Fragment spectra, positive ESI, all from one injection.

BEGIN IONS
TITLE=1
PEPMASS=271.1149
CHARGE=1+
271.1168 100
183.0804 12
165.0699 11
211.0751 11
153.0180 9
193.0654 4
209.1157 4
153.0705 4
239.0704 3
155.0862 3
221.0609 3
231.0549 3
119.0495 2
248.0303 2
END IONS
Low-mass fragments fit 155.0862 C12H11+, 153.0705 C12H9+. tR 160 s.

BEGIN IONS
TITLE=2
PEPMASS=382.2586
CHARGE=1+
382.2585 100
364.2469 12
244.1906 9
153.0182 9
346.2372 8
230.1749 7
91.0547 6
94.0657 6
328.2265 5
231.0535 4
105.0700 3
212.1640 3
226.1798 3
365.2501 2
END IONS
Ion C21H36NO5+, likely [M+H]+ of C21H35NO5; structure open. Confidence 0.96. tR 160 s.
Peak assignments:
91.0547 C7H7+
94.0657 C6H8N+
105.0700 C8H9+
153.0182 C7H5O4+
212.1640 C12H22NO2+
226.1798 C13H24NO2+
230.1749 C12H24NO3+
244.1906 C13H26NO3+
346.2372 C21H32NO3+ loss of 2 H2O
382.2585 C21H36NO5+ (precursor)

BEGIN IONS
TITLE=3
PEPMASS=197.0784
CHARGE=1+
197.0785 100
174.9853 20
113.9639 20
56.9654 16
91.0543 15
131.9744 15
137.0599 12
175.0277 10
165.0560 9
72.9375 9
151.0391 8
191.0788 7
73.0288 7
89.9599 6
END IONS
Tentative composition C8H14NaO4+. Another ion of the same compound would help confirm this. tR 161 s.

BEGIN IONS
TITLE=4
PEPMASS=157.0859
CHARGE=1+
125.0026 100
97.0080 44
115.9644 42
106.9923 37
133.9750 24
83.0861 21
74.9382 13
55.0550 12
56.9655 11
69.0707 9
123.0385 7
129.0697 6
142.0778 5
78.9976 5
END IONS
Ion formula C8H13O3+; adduct and structure open. This scan alone may not settle the call. Much of the strong signal is not assigned to this ion. tR 162 s.

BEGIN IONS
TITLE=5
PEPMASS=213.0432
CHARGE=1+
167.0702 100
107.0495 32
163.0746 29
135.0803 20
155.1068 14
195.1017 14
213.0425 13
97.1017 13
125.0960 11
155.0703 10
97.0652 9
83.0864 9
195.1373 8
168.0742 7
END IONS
Low-mass fragments fit 107.0495 C7H7O+, 97.0652 C6H9O+. tR 163 s.

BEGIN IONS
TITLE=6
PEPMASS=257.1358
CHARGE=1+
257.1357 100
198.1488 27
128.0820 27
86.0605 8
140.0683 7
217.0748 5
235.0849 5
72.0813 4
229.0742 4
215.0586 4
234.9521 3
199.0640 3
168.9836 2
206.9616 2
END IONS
Low-mass fragments fit 128.0820 C5H10N3O+, 86.0605 C4H8NO+, 72.0813 C4H10N+. tR 164 s.

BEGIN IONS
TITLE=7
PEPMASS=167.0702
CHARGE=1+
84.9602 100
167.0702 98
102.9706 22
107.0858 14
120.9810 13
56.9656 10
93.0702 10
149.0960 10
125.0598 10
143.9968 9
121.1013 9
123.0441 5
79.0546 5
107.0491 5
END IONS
Ion C9H11O3+, likely [M+H]+ of C9H10O3; structure open. tR 164 s.

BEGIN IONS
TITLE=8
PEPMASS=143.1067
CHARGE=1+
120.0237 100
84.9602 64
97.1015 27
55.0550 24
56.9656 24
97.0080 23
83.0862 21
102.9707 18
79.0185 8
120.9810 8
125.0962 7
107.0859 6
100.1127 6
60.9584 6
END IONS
Ion C8H15O2+, likely [M+H]+ of C8H14O2; structure open. Much of the strong signal is not assigned to this ion. tR 165 s.

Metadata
Acquired on: Q Exactive
Sample: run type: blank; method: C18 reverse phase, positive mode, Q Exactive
Data set: ONR Primary - Stool and Plasma
Repository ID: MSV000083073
